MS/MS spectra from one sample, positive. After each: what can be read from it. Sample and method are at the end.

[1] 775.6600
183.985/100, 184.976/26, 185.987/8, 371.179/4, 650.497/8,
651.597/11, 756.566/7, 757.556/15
Ion formula probably C44H90N2O6P+. The selected precursor is its M+2 isotope peak. RT = 22.7 min

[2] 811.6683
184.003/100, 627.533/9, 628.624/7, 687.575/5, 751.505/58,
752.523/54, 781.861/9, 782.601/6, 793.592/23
Ion formula probably C47H92N2O6P+. This scan alone may not settle the call. Much of the strong signal is not assigned to this ion. RT = 22.8 min

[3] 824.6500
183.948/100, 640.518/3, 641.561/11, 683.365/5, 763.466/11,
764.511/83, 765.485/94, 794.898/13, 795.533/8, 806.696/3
Ion formula C48H91NO7P+; adduct and structure open. This scan alone may not settle the call. Much of the strong signal is not assigned to this ion. RT = 22.9 min

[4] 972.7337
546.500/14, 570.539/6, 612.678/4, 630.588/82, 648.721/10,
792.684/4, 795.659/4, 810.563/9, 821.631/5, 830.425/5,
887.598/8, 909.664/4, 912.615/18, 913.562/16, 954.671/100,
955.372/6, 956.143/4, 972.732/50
Ion formula probably C54H102NO13+. This scan alone may not settle the call. RT = 22.9 min

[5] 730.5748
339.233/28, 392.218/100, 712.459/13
Ion formula C41H81NO7P+; adduct and structure open. This scan alone may not settle the call. RT = 23.0 min

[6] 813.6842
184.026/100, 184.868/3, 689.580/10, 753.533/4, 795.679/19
Ion formula probably C47H94N2O6P+. This scan alone may not settle the call. RT = 23.0 min

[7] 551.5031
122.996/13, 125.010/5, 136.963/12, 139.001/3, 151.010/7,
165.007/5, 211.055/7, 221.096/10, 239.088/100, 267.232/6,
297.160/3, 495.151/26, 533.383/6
Ion formula C35H67O4+; adduct and structure open. This scan alone may not settle the call. RT = 23.1 min

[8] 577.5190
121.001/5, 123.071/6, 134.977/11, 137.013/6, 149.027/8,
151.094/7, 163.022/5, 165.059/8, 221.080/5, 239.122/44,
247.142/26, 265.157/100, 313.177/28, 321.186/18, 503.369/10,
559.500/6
Ion formula C37H69O4+; adduct and structure open. This scan alone may not settle the call. RT = 23.1 min

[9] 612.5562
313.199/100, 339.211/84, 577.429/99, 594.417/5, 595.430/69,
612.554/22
Ion formula C37H74NO5+; adduct and structure open. This scan alone may not settle the call. Much of the strong signal is not assigned to this ion. RT = 23.1 min

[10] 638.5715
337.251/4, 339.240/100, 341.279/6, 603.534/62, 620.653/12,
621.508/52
Ion formula probably C39H76NO5+. Likely class: Glycerolipids. RT = 23.3 min

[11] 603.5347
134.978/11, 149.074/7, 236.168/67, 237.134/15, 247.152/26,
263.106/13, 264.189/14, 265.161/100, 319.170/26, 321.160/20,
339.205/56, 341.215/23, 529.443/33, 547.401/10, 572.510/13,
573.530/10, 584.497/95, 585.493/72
Ion formula probably C39H71O4+. Much of the strong signal is not assigned to this ion. RT = 23.4 min

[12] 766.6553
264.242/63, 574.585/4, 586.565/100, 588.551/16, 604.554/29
Ion formula C46H88NO7+; adduct and structure open. This scan alone may not settle the call. RT = 23.5 min

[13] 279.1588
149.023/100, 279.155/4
Tentatively Dibutyl phthalate, CCCCOC(=O)c1ccccc1C(=O)OCCCC or a related isomer (C16H22O4, [M+H]+). Likely class: Benzene and substituted derivatives. RT = 23.6 min.
Possible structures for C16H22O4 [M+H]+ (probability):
  Dibutyl phthalate, CCCCOC(=O)c1ccccc1C(=O)OCCCC (0.52)
  Diisobutyl phthalate, CC(C)COC(=O)c1ccccc1C(=O)OCC(C)C (0.07)
  MEHP, CCCCC(CC)COC(=O)c1ccccc1C(=O)O (0.05)
  not listed (0.36)

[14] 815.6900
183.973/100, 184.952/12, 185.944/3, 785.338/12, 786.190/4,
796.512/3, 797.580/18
Ion formula probably C47H94N2O6P+. The selected precursor is its M+2 isotope peak. RT = 23.8 min

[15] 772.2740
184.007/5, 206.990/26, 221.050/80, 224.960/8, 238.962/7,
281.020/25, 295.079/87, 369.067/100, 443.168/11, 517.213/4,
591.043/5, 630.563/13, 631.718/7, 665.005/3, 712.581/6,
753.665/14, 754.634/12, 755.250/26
Reads as siloxane background ion. This scan alone may not settle the call. RT = 23.8 min

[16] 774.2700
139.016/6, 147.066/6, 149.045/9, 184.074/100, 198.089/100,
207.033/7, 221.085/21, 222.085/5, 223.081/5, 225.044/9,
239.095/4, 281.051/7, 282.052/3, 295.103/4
Reads as siloxane background ion. This scan alone may not settle the call. RT = 23.8 min

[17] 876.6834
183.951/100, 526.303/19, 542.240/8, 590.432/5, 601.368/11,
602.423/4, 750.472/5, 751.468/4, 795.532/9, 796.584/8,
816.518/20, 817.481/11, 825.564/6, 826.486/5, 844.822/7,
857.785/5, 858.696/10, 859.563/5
Ion formula probably C52H95NO7P+. This scan alone may not settle the call. Much of the strong signal is not assigned to this ion. RT = 23.9 min

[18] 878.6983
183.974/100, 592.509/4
Ion formula probably C52H97NO7P+. This scan alone may not settle the call. Much of the strong signal is not assigned to this ion. RT = 23.9 min

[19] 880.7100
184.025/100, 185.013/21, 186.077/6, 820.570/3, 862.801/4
Ion formula probably C52H99NO7P+. This scan alone may not settle the call. RT = 24.1 min

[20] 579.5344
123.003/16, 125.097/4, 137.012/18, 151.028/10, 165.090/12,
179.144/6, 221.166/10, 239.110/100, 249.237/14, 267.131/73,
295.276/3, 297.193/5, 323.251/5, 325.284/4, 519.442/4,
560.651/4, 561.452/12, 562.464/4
Ion formula C37H71O4+; adduct and structure open. This scan alone may not settle the call. RT = 24.1 min

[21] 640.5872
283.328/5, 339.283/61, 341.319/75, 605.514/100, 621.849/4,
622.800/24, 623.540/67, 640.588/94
Ion formula probably C39H78NO5+. Much of the strong signal is not assigned to this ion. RT = 24.2 min

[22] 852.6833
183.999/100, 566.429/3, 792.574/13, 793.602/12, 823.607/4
Ion formula C50H95NO7P+; adduct and structure open. This scan alone may not settle the call. RT = 24.2 min

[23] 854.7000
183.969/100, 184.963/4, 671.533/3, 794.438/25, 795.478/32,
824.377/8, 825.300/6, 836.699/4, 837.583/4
Ion formula probably C50H97NO7P+. This scan alone may not settle the call. Much of the strong signal is not assigned to this ion. RT = 24.2 min

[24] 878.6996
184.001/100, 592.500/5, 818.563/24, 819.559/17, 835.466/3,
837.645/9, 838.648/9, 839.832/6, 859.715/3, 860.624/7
Likely the lipid PC O-44:5 (C52H96NO7P, [M+H]+). This scan alone may not settle the call. RT = 24.3 min

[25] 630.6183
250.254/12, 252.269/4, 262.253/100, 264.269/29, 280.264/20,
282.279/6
Tentatively the lipid Cer 42:2;O2 (C42H81NO3, [M+H-H2O]+). RT = 24.5 min

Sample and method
Source: Homo sapiens
Mass spectrometer: LTQ Velos ETD
Preparation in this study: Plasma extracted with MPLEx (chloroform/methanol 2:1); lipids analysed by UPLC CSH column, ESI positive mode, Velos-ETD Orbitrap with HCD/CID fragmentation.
Sample metadata: method: LC-MS/MS lipidomics, positive mode; clinical group: undiagnosed disease network participant (proband or relative); material: blood plasma
Project: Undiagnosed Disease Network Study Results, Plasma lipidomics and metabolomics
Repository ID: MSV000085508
